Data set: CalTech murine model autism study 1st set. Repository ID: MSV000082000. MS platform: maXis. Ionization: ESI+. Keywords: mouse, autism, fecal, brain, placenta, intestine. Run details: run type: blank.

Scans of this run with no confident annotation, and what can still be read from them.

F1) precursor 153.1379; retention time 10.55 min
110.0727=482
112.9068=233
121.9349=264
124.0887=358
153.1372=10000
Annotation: Best ion formula, uncertain: C9H17N2+. A better scan would help confirm this.

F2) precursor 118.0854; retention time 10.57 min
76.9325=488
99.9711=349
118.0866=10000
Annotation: Best ion formula, uncertain: C5H12NO2+. A better scan would help confirm this.

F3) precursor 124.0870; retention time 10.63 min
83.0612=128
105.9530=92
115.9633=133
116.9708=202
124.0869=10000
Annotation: Best ion formula, uncertain: C6H10N3+. A better scan would help confirm this.

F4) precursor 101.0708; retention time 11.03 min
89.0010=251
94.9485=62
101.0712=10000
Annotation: Best ion formula, uncertain: C4H9N2O+. A better scan would help confirm this.

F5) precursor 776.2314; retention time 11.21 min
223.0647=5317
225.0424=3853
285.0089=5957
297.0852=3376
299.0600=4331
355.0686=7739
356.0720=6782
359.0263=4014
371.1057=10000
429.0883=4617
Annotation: Likely siloxane background ion. A better scan would help confirm this.

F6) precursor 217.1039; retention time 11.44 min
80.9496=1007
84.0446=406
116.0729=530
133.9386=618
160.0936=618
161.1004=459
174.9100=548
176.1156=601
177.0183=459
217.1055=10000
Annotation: Likely inorganic or metal-containing ion. A better scan would help confirm this.

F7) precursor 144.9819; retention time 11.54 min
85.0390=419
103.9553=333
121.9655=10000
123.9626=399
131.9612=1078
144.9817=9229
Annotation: Likely inorganic or metal-containing ion.

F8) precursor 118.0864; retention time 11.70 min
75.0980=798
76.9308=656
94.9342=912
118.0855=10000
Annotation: Best ion formula, uncertain: C5H12NO2+.

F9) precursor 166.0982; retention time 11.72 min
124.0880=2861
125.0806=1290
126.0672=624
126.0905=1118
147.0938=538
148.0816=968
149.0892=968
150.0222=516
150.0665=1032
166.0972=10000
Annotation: Best ion formula, uncertain: C8H12N3O+. A better scan would help confirm this.

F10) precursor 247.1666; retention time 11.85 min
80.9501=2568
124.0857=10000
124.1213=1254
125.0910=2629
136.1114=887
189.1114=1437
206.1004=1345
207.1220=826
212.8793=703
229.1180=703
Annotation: Best ion formula, uncertain: C12H19N6+. A better scan would help confirm this.
Peak formulas, by exact mass: m/z 124.0857 C6H10N3+; m/z 136.1114 C9H14N+; m/z 189.1114 C10H13N4+ (C2H6N2 lost)

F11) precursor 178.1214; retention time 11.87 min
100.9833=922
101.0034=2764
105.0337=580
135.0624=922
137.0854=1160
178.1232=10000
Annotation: Best ion formula, uncertain: C11H16NO+. A better scan would help confirm this.

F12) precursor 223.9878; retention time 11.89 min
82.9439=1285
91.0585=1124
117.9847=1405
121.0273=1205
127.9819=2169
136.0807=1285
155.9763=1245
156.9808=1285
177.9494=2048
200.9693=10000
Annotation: Likely inorganic or metal-containing ion. A better scan would help confirm this.

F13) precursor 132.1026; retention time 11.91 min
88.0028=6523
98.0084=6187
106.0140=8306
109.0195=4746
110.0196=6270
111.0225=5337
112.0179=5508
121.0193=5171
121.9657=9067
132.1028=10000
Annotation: Composition C6H14NO2+; not identified further. A better scan would help confirm this. Some main peaks are unassigned, so the spectrum may be mixed.

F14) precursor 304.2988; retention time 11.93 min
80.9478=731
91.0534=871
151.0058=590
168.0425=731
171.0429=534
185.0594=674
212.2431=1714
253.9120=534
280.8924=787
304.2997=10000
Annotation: Best ion formula, uncertain: C21H38N+. A better scan would help confirm this.

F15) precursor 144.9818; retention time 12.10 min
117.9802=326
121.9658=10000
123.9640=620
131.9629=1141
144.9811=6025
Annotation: Likely inorganic or metal-containing ion.

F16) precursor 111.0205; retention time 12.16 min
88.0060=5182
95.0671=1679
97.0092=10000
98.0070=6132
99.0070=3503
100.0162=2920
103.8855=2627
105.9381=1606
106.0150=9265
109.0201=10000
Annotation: Best ion formula, uncertain: C2H8O3P+. A better scan would help confirm this. Some main peaks are unassigned, so the spectrum may be mixed.

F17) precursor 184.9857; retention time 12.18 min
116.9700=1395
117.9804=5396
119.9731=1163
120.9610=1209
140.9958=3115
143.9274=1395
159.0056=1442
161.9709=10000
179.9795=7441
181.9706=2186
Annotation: Likely inorganic or metal-containing ion.

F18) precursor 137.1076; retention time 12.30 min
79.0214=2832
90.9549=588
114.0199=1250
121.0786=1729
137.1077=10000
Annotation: Best ion formula, uncertain: C8H13N2+. A better scan would help confirm this.

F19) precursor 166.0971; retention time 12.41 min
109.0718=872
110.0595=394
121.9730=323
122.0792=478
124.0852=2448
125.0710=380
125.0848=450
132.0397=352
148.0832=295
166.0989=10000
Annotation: Neutral losses: C2H2O to 124.0852. Small ions: 125.0710 C6H9N2O+.

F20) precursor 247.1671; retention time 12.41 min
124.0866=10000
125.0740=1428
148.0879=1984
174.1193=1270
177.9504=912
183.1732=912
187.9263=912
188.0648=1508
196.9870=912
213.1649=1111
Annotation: Best ion formula, uncertain: C12H19N6+. A better scan would help confirm this.
Peak formulas, by exact mass: m/z 124.0866 C6H10N3+

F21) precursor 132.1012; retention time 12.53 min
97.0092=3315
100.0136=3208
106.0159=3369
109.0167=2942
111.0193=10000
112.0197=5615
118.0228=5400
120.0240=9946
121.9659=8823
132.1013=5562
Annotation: Likely formula C6H13NO2 ([M+H]+, ion C6H14NO2+). Some main peaks are unassigned, so the spectrum may be mixed.

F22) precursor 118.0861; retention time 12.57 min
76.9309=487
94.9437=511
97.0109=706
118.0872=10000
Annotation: Best ion formula, uncertain: C5H12NO2+. A better scan would help confirm this.

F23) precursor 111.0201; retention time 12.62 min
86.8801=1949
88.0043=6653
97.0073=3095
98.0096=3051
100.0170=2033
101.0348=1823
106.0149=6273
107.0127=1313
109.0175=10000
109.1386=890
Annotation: Composition C2H8O3P+; not identified further. A better scan would help confirm this. Some main peaks are unassigned, so the spectrum may be mixed.

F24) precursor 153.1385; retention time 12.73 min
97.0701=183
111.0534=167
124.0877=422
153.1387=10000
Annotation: Best ion formula, uncertain: C9H17N2+.

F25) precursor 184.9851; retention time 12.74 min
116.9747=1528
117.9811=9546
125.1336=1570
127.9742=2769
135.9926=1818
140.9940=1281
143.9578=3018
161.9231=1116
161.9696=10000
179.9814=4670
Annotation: Likely inorganic or metal-containing ion.

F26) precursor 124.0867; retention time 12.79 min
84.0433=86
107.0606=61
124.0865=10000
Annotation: Composition C6H10N3+; not identified further. Possibly formed in the source.

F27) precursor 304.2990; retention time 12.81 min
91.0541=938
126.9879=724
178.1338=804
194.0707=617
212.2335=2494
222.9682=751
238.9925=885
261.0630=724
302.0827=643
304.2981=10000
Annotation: Best ion formula, uncertain: C21H38N+.

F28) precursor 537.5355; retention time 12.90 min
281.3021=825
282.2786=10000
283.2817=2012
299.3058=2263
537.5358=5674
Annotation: Tentatively N-[2-(hexadecanoylamino)ethyl]hexadecanamide, CCCCCCCCCCCCCCCC(=O)NCCNC(=O)CCCCCCCCCCCCCCC or a related isomer (C34H68N2O2, [M+H]+). Class: Fatty Acyls.
Chance of each structure for C34H68N2O2 [M+H]+: N-[2-(hexadecanoylamino)ethyl]hexadecanamide, CCCCCCCCCCCCCCCC(=O)NCCNC(=O)CCCCCCCCCCCCCCC 69%; something else 31%
Peak formulas, by exact mass: m/z 282.2786 C18H36NO+; m/z 299.3058 C18H39N2O+; m/z 537.5358 precursor

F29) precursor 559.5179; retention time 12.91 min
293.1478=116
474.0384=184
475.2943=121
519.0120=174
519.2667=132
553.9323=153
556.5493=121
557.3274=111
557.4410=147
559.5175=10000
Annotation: Best ion formula, uncertain: C34H68N2NaO2+. This ion alone may not settle the call.

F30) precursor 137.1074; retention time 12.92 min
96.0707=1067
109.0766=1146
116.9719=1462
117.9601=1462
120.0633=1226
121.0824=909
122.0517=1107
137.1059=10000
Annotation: Likely formula C8H12N2 ([M+H]+, ion C8H13N2+).

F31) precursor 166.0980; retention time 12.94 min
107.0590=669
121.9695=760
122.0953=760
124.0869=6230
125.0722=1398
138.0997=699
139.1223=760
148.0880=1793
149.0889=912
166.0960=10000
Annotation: Composition C8H12N3O+; not identified further. A better scan would help confirm this.

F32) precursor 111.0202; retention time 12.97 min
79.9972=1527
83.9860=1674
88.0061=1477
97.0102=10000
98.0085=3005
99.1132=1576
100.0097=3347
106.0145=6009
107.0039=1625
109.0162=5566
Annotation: Composition C2H8O3P+; not identified further. A better scan would help confirm this.

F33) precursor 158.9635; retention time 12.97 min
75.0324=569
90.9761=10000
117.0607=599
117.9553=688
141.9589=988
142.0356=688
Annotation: Likely inorganic or metal-containing ion. A better scan would help confirm this.

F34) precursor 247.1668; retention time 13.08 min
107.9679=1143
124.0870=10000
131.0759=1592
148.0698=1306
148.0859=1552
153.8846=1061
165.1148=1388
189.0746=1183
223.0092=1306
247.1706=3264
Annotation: Best ion formula, uncertain: C12H19N6+. A better scan would help confirm this.
Peak formulas, by exact mass: m/z 124.0870 C6H10N3+; m/z 148.0859 C8H10N3+ (C4H9N3 lost)
